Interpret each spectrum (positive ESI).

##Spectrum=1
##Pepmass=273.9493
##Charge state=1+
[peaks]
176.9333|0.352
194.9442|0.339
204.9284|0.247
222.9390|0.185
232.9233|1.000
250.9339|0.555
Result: Reads as inorganic or metal-containing ion. RT = 33 s

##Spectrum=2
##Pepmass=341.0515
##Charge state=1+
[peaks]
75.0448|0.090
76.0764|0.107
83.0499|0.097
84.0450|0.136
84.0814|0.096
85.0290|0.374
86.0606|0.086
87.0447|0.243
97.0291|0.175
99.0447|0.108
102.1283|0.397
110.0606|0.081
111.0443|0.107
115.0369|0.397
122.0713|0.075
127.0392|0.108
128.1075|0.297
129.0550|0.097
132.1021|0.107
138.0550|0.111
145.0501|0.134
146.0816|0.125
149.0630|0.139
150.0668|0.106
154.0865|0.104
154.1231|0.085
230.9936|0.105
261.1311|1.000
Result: Fragments with one fitting formula: 145.0501 C6H9O4+, 132.1021 C6H14NO2+, 129.0550 C6H9O3+, 128.1075 C7H14NO+, 127.0392 C6H7O3+, 122.0713 C6H8N3+, 111.0443 C6H7O2+, 110.0606 C6H8NO+, 102.1283 C6H16N+, 99.0447 C5H7O2+, 97.0291 C5H5O2+, 87.0447 C4H7O2+, 86.0606 C4H8NO+, 85.0290 C4H5O2+, 84.0814 C5H10N+, 84.0450 C4H6NO+, 83.0499 C5H7O+, 76.0764 C3H10NO+, 75.0448 C3H7O2+. RT = 36 s

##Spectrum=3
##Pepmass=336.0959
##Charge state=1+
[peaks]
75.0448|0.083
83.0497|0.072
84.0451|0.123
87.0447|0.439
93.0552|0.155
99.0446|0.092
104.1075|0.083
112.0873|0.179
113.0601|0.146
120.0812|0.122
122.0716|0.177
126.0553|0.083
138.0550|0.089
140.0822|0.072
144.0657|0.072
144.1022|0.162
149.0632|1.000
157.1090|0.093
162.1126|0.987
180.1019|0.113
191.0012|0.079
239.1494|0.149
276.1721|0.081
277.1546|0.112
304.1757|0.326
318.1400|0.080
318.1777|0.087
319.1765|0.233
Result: Fragments with one fitting formula: 162.1126 C7H16NO3+, 157.1090 C6H13N4O+, 144.1022 C7H14NO2+, 144.0657 C6H10NO3+, 140.0822 C6H10N3O+, 138.0550 C7H8NO2+, 126.0553 C6H8NO2+, 122.0716 C6H8N3+, 120.0812 C8H10N+, 113.0601 C6H9O2+, 112.0873 C5H10N3+, 104.1075 C5H14NO+, 99.0446 C5H7O2+, 93.0552 C3H9O3+, 87.0447 C4H7O2+, 84.0451 C4H6NO+, 83.0497 C5H7O+, 75.0448 C3H7O2+. Candidate ion formulas, none certain: C9H22NO10S+, score 0.14. RT = 37 s

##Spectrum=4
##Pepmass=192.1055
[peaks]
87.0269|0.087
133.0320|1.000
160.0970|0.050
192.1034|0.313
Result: Ion formula probably C8H18NO2S+. RT = 39 s.
Peak assignments: m/z 133.0320 C5H9O2S+ (loss of C3H9N) | m/z 87.0269 C4H7S+

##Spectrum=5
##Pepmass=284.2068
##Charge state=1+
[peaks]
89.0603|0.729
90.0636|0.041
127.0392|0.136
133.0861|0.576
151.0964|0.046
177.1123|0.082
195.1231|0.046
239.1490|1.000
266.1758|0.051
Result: [M+NH4]+ of C12H26O6; best candidate, uncertain: 3,6,9,12,15-Pentaoxaheptadecan-1-ol, CCOCCOCCOCCOCCOCCO. Class: Organooxygen compounds. RT = 41 s.
Structure candidates for C12H26O6 [M+NH4]+, most likely first: 3,6,9,12,15-Pentaoxaheptadecan-1-ol, CCOCCOCCOCCOCCOCCO: 0.53 | not listed: 0.47
Peak assignments: m/z 239.1490 C10H23O6+ (loss of C2H7N) | m/z 195.1231 C8H19O5+ (loss of C4H11NO) | m/z 151.0964 C6H15O4+ | m/z 127.0392 C6H7O3+ | m/z 89.0603 C4H9O2+

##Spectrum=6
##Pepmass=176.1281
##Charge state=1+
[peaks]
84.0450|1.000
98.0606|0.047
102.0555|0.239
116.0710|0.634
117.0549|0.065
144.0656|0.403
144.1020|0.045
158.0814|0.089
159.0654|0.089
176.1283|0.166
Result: C8H18NO3+; most likely C8H17NO3 as [M+H]+. No structure assigned. RT = 52 s.
Peak assignments: m/z 176.1283 precursor | m/z 144.1020 C7H14NO2+ (loss of CH4O) | m/z 117.0549 C5H9O3+ (loss of C3H9N) | m/z 116.0710 C5H10NO2+ (loss of C3H8O) | m/z 102.0555 C4H8NO2+ (loss of C4H10O) | m/z 98.0606 C5H8NO+ (loss of C3H10O2) | m/z 84.0450 C4H6NO+ (loss of C4H12O2)

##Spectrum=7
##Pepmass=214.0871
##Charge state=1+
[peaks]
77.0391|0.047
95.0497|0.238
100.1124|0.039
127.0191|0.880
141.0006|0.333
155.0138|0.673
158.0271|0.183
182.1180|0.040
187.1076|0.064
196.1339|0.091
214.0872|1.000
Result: Ion formula probably C8H17NNaO2S+. Another ion of the same compound would help confirm this. RT = 55 s.
Peak assignments: m/z 214.0872 precursor | m/z 155.0138 C5H8NaO2S+ (loss of C3H9N) | m/z 127.0191 C4H8NaOS+ (loss of C4H9NO) | m/z 100.1124 C6H14N+ | m/z 95.0497 C6H7O+ | m/z 77.0391 C6H5+

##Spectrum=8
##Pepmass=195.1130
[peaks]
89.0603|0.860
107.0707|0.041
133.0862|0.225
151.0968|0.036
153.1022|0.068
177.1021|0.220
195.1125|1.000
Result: C10H15N2O2+; most likely C10H14N2O2 as [M+H]+. No structure assigned. RT = 66 s.
Structure candidates for C10H14N2O2 [M+H]+, most likely first: O=C1C2CCCN2C(=O)C2CCCN12: 0.11 | Laccarin, CC(O)=C1C(O)=NC2C1=NCCC2C: 0.04 | not listed: 0.85
Peak assignments: m/z 195.1125 precursor | m/z 177.1021 C10H13N2O+ (loss of H2O) | m/z 153.1022 C8H13N2O+ (loss of C2H2O)

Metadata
Source given for the study: environmental samples
MS platform: Q Exactive
Study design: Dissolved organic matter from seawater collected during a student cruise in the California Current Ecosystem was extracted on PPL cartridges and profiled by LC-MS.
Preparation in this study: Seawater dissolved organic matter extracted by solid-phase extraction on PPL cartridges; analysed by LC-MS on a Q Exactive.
Extract: solid-phase extraction, PPL cartridge
Material: seawater dissolved organic matter
Setting: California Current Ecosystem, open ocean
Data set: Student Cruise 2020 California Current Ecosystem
Tags: DOM, Ocean, CCE
